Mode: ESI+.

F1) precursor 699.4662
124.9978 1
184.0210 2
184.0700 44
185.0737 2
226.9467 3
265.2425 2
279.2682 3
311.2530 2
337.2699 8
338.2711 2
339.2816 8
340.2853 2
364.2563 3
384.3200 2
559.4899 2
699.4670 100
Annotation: Best ion formula, uncertain: C37H68N2O8P+. This scan alone may not settle the call. Elutes at 540 s.

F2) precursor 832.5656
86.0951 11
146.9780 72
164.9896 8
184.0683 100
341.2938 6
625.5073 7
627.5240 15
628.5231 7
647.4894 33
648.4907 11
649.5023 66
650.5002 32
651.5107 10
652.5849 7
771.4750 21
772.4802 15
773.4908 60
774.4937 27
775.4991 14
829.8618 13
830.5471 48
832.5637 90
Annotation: Precursor loses C3H9N to 773.4908. Fragments with one fitting formula: 86.0951 C5H12N+. Elutes at 579 s.

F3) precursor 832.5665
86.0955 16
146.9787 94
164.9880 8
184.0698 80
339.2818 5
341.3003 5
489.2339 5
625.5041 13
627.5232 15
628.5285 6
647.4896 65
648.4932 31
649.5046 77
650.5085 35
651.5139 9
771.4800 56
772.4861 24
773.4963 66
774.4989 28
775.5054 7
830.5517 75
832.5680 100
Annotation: Precursor loses C3H9N to 773.4963. Fragments with one fitting formula: 86.0955 C5H12N+. Elutes at 556 s.

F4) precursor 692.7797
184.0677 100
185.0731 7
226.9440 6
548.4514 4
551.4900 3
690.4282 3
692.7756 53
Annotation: Likely inorganic or metal-containing ion. This scan alone may not settle the call. (p = 0.78). Elutes at 587 s.

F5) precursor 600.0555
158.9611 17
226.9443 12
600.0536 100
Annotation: Likely inorganic or metal-containing ion. This scan alone may not settle the call. (p = 0.78). Elutes at 592 s.

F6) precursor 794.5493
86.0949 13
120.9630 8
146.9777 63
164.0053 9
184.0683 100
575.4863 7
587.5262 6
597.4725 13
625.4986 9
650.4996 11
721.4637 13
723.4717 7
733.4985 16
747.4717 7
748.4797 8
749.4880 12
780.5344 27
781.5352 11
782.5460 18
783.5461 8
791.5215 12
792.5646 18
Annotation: Precursor loses C2H7N to 749.4880. Fragments with one fitting formula: 86.0949 C5H12N+. Elutes at 580 s.

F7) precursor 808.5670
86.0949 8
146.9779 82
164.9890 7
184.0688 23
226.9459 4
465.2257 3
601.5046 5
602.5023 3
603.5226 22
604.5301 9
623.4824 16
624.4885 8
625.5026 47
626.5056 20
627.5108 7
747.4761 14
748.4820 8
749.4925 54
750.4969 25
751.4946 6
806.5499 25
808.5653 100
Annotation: Precursor loses C3H9N to 749.4925. Fragments with one fitting formula: 86.0949 C5H12N+. Elutes at 613 s.

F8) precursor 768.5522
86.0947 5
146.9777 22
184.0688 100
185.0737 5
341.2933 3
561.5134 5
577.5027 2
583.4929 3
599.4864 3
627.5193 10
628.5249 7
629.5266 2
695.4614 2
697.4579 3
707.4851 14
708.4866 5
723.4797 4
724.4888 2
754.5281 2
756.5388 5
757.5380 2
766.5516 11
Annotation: Best ion formula, uncertain: C43H79NO8P+. This scan alone may not settle the call. Much of the strong signal is not assigned to this ion. Elutes at 571 s.

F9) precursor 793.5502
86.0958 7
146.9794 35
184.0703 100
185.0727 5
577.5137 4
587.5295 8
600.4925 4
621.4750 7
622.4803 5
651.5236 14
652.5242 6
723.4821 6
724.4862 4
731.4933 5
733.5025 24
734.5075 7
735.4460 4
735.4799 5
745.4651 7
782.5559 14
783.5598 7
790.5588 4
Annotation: Best ion formula, uncertain: C45H79NO8P+. What was isolated is the M+1 isotope of that ion. Elutes at 548 s.

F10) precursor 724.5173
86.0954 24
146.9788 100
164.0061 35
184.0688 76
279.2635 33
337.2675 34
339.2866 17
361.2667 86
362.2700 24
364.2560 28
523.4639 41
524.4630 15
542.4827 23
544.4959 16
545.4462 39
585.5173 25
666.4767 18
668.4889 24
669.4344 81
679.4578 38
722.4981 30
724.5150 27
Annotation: Best ion formula, uncertain: C39H76NNaO7P+. This ion alone may not settle the call. (p = 0.78). Elutes at 547 s.
Fragment ions: 666.4767: C36H70NNaO6P+ loss of C3H6O | 279.2635: C17H36NaO+ | 86.0954: C5H12N+

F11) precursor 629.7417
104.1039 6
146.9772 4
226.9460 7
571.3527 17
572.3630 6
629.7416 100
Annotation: Likely inorganic or metal-containing ion. This scan alone may not settle the call. (p = 0.78). Elutes at 585 s.

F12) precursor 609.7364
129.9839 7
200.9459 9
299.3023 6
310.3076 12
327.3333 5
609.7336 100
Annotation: Likely inorganic or metal-containing ion. This scan alone may not settle the call. (p = 0.78). Elutes at 627 s.

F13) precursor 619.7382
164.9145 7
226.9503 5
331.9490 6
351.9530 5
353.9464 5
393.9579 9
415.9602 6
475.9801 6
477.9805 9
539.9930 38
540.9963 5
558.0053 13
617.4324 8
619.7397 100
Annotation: Likely inorganic or metal-containing ion. This scan alone may not settle the call. (p = 0.78). Elutes at 605 s.

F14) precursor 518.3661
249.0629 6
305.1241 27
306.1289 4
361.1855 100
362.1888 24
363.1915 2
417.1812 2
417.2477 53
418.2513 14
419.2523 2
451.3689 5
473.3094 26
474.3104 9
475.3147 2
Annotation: Candidate ion formulas, none certain: C27H52NO8+, score 0.10. Precursor loses C2H7N to 473.3094. Elutes at 553 s.

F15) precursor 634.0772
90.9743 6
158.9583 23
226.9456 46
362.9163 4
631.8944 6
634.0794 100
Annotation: Likely inorganic or metal-containing ion. (p = 0.80). Elutes at 603 s.

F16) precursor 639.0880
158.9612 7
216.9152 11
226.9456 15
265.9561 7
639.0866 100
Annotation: Likely inorganic or metal-containing ion. This scan alone may not settle the call. (p = 0.78). Elutes at 618 s.

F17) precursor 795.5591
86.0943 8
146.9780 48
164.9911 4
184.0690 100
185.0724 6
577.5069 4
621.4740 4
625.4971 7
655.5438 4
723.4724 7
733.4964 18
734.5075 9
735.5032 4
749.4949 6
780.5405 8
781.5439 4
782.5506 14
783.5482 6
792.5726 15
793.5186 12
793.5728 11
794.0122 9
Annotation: Best ion formula, uncertain: C44H80N2O8P+. This scan alone may not settle the call. Elutes at 571 s.

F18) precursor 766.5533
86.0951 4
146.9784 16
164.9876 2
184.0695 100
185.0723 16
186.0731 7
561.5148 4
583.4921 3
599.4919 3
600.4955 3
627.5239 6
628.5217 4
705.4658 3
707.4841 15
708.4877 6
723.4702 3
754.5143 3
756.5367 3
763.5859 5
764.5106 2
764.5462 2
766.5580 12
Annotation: Best ion formula, uncertain: C40H81NO10P+. Elutes at 566 s.

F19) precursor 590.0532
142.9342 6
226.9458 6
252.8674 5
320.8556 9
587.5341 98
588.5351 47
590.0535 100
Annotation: Likely inorganic or metal-containing ion. (p = 0.80). Elutes at 616 s.

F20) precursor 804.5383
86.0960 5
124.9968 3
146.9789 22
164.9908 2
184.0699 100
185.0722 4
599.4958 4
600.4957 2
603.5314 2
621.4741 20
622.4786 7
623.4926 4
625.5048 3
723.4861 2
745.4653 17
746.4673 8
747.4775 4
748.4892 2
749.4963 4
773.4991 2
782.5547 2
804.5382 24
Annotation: Precursor loses C3H9N to 745.4653. Fragments with one fitting formula: 86.0960 C5H12N+. Elutes at 543 s.

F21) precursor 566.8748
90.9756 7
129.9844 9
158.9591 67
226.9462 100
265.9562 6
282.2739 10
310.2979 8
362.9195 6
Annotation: Likely inorganic or metal-containing ion. (p = 0.80). Elutes at 624 s.

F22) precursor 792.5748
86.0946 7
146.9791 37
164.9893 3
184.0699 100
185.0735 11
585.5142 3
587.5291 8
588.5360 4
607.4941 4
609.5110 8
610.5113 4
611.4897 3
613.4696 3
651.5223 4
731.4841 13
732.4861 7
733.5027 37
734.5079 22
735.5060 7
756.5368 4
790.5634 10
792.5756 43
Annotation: Best ion formula, uncertain: C42H83NO10P+. This scan alone may not settle the call. Elutes at 539 s.

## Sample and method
Source: Mus musculus
MS platform: impact
Preparation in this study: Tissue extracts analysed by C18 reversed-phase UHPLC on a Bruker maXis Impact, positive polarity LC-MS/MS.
Sample metadata: material: vagina; method: C18 RP-UHPLC positive maXis Impact
MassIVE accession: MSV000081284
